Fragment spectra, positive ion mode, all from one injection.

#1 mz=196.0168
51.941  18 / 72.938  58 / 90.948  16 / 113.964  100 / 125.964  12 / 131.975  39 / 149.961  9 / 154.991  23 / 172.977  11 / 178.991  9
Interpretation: Reads as inorganic or metal-containing ion. RT = 13.5 min

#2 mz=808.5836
57.071  24 C4H9+ / 67.055  28 C5H7+ / 71.074  19 / 81.071  27 C6H9+ / 86.097  100 C5H12N+ / 95.086  19 C7H11+ / 125.000  18 / 146.982  79 C2H5NaO4P+ / 184.074  68 / 808.583  39 precursor
Interpretation: Ion formula probably C44H84NNaO8P+. RT = 14.1 min

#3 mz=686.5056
73.029  100 C3H5O2+ / 87.045  4 C4H7O2+ / 89.061  37 C4H9O2+ / 133.086  10 C6H13O3+ / 686.507  32 precursor
Interpretation: Ion C34H72NO12+, likely [M+NH4]+ of C34H68O12; structure open. A better scan would help confirm this. RT = 14.0 min.
Chance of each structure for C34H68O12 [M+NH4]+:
CCCCCCCCCCCCCOCCOCCOCCOCCOCCOCCOCCOCCOCCOCCC(=O)O (0.14)
CCCCCCCCCCCCCOCCOCCOCCOCCOCCOCCOCCOCCOCCOCCOC=O (in silico) (0.10)
other (0.76)

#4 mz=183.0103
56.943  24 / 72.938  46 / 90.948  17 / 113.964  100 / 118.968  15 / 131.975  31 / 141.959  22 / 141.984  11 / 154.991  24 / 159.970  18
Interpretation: Reads as inorganic or metal-containing ion. RT = 13.9 min

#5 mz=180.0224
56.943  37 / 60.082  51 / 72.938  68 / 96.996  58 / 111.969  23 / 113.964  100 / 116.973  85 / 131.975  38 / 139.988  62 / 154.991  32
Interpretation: Reads as inorganic or metal-containing ion. RT = 14.1 min

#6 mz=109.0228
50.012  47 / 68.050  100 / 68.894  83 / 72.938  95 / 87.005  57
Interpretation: Reads as inorganic or metal-containing ion. A better scan would help confirm this. RT = 13.7 min

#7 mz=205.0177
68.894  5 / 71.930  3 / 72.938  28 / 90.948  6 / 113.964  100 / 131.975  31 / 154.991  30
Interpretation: Reads as inorganic or metal-containing ion. RT = 13.9 min

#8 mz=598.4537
57.071  4 C4H9+ / 71.086  3 / 73.029  100 C3H5O2+ / 86.097  4 / 89.061  54 C4H9O2+ / 133.086  16 C6H13O3+ / 598.453  57 precursor
Interpretation: Ion formula probably C30H64NO10+. RT = 14.1 min.
Chance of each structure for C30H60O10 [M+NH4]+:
CCCCCCCCCCCCCC(=O)OCCOCCOCCOCCOCCOCCOCCOCCO (0.17)
CCCCCCCCCCCCOCCOCCOCCOCCOCCOCCOCCOCCOC(C)=O (0.03)
other (0.80)

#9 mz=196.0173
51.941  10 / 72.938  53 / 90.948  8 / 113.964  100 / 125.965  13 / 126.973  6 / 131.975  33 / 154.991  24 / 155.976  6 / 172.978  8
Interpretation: Reads as inorganic or metal-containing ion. RT = 13.9 min

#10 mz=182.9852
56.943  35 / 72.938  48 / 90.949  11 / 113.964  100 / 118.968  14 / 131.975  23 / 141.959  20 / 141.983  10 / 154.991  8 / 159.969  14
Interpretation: Reads as inorganic or metal-containing ion. RT = 13.8 min

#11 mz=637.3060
57.071  98 C4H9+ / 83.050  88 C5H7O+ / 147.117  37 C11H15+ / 175.017  13 C6H8O4P+ / 337.024  50 C11H15O8P2+ / 393.087  29 C15H23O8P2+ / 469.118  19 C21H27O8P2+ / 525.184  24 C25H35O8P2+ / 581.243  16 C29H43O8P2+ / 637.307  100 precursor
Interpretation: Ion formula probably C33H51O8P2+. RT = 14.0 min.
Chance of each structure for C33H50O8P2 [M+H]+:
CC(C)(C)c1ccc(OP2(=O)OCC3(CO2)COP(=O)(Oc2ccc(C(C)(C)C)cc2C(C)(C)C)OC3)c(C(C)(C)C)c1 (0.49)
other (0.51)

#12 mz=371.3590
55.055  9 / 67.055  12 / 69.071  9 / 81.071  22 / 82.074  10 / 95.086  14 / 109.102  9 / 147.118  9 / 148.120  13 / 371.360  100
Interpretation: Ion formula probably C27H45+. What was isolated is the M+2 isotope of that ion. RT = 14.1 min

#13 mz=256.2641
57.071  28 C4H9+ / 69.061  6 / 69.071  6 C5H9+ / 71.086  6 C5H11+ / 74.061  5 C3H8NO+ / 88.077  14 C4H10NO+ / 102.092  9 C5H12NO+ / 116.108  6 C6H14NO+ / 221.743  4 / 256.264  100 precursor
Interpretation: Likely Palmitamide, CCCCCCCCCCCCCCCC(N)=O or a close isomer (C16H33NO, [M+H]+). RT = 14.1 min.
Chance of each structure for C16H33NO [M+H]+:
Palmitamide, CCCCCCCCCCCCCCCC(N)=O (0.84)
other (0.16)

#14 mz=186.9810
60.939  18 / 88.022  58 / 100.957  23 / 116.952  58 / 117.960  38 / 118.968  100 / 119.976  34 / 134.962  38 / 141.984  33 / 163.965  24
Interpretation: Reads as inorganic or metal-containing ion. RT = 13.8 min

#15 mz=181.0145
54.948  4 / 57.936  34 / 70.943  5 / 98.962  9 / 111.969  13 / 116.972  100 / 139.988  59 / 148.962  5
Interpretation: Reads as inorganic or metal-containing ion. RT = 13.7 min

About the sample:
MS platform: Q Exactive
Preparation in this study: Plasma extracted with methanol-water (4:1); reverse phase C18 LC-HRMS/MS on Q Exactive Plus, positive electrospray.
Method: C18 positive, Q Exactive Plus
Run type: pooled QC
Data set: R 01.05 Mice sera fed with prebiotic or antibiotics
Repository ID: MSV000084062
